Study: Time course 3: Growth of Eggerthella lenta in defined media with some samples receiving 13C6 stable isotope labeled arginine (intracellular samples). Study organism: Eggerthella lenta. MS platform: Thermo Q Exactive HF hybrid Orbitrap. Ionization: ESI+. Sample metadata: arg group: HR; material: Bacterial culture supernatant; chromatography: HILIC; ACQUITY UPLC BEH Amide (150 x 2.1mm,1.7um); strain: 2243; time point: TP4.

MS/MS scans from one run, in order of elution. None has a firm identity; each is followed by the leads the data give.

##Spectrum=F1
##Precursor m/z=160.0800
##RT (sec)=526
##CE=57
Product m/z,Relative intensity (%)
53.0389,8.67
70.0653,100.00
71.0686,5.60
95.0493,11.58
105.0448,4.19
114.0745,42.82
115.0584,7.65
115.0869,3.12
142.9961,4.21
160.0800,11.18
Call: C6H11N2O3+; most likely C6H10N2O3 as [M+H]+. No structure assigned. Likely class: Carboxylic acids and derivatives. The selected precursor is its M+1 isotope peak. (p = 0.82)

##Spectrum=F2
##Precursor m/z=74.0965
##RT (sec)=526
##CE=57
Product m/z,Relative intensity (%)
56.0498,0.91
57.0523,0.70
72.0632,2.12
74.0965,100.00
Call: Ion formula probably C4H12N+. A better scan would help confirm this.

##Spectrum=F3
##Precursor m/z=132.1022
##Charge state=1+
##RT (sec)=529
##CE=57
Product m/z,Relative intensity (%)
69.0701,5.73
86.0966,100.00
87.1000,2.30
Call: C6H14NO2+; most likely C6H13NO2 as [M+H]+. No structure assigned. Likely class: Carboxylic acids and derivatives. (p = 0.99).
Annotated peaks: 86.0966 C5H12N+ | 69.0701 C5H9+
Candidates for C6H13NO2 [M+H]+, with the chance of each: Isoleucine, CCC(C)C(N)C(=O)O: 0.42 | other: 0.58

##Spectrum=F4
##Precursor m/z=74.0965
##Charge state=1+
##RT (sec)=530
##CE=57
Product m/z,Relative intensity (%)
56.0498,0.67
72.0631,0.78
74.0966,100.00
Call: Composition C4H12N+; not identified further.

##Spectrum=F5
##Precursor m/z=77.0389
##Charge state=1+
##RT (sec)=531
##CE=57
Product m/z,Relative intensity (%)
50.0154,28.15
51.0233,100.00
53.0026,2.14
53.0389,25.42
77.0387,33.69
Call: Ion formula probably C6H5+. Possibly formed in the source. (p = 0.67).
Annotated peaks: 77.0387 C6H5+ (precursor) | 51.0233 C4H3+ | 50.0154 C4H2+•

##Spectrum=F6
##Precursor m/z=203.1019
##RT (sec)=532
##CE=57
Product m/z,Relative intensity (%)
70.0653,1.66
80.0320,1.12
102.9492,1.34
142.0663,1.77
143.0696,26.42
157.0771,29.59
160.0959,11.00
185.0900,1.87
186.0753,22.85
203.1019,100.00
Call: Losses from the precursor: NH3 to 186.0753, HNCO to 160.0959. Fragments with one fitting formula: 70.0653 C4H8N+.

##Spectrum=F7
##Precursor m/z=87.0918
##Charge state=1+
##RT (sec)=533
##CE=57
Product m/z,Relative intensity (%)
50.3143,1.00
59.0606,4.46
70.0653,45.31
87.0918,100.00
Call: [M+H]+ of C4H10N2; best candidate, uncertain: Piperazine, C1CNCCN1. (p = 0.69).
Annotated peaks: 87.0918 C4H11N2+ (precursor) | 70.0653 C4H8N+ | 59.0606 C2H7N2+
Candidates for C4H10N2 [M+H]+, with the chance of each: Piperazine, C1CNCCN1: 0.69 | pyrrolidin-3-amine, NC1CCNC1: 0.04 | other: 0.27

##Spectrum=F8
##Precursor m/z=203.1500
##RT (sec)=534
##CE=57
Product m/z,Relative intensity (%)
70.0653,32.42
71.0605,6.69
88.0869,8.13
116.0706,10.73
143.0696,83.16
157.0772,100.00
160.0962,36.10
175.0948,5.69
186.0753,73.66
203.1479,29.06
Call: Composition C8H19N4O2+; not identified further. A better scan would help confirm this. The spectrum may be mixed.
